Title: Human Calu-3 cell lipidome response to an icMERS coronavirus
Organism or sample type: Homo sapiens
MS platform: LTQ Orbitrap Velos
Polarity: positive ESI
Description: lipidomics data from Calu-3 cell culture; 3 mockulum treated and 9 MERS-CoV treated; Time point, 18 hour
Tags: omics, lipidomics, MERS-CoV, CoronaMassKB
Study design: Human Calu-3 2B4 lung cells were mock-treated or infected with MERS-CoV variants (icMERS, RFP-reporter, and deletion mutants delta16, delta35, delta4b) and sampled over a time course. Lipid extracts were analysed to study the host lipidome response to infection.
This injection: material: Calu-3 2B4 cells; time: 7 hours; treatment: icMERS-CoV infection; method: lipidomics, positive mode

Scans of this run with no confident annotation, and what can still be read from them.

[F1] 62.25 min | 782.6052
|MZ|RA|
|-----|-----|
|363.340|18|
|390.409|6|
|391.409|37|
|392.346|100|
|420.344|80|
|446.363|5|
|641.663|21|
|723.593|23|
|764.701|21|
Composition C45H85NO7P+; not identified further. A better scan would help confirm this.

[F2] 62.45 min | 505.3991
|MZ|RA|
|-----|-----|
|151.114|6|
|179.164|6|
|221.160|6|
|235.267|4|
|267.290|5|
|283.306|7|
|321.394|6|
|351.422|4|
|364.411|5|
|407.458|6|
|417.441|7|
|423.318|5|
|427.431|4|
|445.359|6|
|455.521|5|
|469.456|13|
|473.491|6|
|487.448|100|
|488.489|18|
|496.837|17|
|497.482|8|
Best ion formula, uncertain: C30H53N2O4+. A better scan would help confirm this.

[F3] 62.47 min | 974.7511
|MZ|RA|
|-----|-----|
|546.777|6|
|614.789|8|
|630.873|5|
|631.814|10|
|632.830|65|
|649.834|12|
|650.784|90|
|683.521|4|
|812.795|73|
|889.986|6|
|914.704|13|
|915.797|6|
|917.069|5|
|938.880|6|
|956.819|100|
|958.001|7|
Best ion formula, uncertain: C54H104NO13+. A better scan would help confirm this. Some main peaks are unassigned, so the spectrum may be mixed.

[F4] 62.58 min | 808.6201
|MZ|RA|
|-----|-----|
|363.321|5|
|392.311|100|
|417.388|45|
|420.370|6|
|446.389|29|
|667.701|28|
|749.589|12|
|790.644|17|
Composition C47H87NO7P+; not identified further. A better scan would help confirm this.

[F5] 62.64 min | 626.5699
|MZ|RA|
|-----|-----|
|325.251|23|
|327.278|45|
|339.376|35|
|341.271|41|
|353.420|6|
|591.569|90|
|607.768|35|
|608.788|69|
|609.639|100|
Best ion formula, uncertain: C38H76NO5+. A better scan would help confirm this.

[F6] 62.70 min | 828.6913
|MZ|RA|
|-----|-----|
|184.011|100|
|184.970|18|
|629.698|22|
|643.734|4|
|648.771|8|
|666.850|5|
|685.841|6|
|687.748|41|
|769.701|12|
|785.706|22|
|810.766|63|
Best ion formula, uncertain: C48H94NO9+. A better scan would help confirm this. Some main peaks are unassigned, so the spectrum may be mixed.

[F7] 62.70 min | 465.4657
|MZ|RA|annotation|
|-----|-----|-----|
|95.085|20|C7H11+|
|97.101|16|C7H13+|
|103.075|4|C5H11O2+|
|109.101|17|C8H13+|
|111.117|11|C8H15+|
|121.101|4|C9H13+|
|123.117|11|C9H15+|
|125.096|5|C8H13O+|
|125.132|4|C9H17+|
|135.117|6|C10H15+|
|137.133|6|C10H17+|
|139.112|6|C9H15O+|
|149.133|6|C11H17+|
|153.128|5|C10H17O+|
|163.148|4|C12H19+|
|167.143|4|C11H19O+|
|181.159|4|C12H21O+|
|391.393|3|C27H51O+ (C4H10O lost)|
|411.420|74|C27H55O2+ (C4H6 lost)|
|465.467|100|C31H61O2+ precursor|
Best ion formula, uncertain: C31H61O2+. This ion alone may not settle the call.

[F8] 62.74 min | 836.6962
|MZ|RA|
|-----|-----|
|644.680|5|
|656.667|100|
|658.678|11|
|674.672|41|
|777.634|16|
Composition C50H94NO8+; not identified further. A better scan would help confirm this.

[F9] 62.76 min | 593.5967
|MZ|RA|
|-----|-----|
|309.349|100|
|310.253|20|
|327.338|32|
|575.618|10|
Best ion formula, uncertain: C38H77N2O2+. A better scan would help confirm this.

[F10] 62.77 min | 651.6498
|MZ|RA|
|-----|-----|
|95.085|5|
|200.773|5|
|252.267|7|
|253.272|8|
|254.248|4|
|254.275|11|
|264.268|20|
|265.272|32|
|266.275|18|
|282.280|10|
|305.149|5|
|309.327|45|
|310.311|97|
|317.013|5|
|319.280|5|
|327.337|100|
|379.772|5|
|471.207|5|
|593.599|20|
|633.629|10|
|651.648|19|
Likely inorganic or metal-containing ion. A better scan would help confirm this.

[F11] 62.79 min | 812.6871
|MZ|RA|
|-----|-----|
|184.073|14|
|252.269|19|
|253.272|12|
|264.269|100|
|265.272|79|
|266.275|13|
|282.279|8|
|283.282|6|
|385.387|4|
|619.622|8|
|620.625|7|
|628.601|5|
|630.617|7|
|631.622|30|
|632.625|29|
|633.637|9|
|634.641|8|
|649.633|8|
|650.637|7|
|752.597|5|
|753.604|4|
Likely the lipid HexCer 42:2;O2 (C48H91NO8, [M+H]+). The selected precursor is its M+2 isotope peak.

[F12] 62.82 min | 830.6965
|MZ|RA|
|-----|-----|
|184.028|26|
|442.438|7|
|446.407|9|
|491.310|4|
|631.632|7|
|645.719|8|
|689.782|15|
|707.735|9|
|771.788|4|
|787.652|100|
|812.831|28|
Best ion formula, uncertain: C48H97NO7P+. A better scan would help confirm this.

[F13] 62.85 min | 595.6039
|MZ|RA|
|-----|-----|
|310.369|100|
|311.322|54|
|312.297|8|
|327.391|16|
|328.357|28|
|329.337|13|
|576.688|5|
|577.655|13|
Best ion formula, uncertain: C38H77N2O2+. The selected precursor is its M+2 isotope peak.

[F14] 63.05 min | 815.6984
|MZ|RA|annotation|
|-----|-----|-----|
|184.001|100|C3H7NO6P+|
|674.662|11||
|797.813|11||
Likely the lipid SM 42:1;O2 (C47H95N2O6P, [M+H]+).

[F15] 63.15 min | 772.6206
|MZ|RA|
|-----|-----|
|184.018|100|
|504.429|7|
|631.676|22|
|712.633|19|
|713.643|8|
Best ion formula, uncertain: C44H87NO7P+. A better scan would help confirm this. Some main peaks are unassigned, so the spectrum may be mixed.
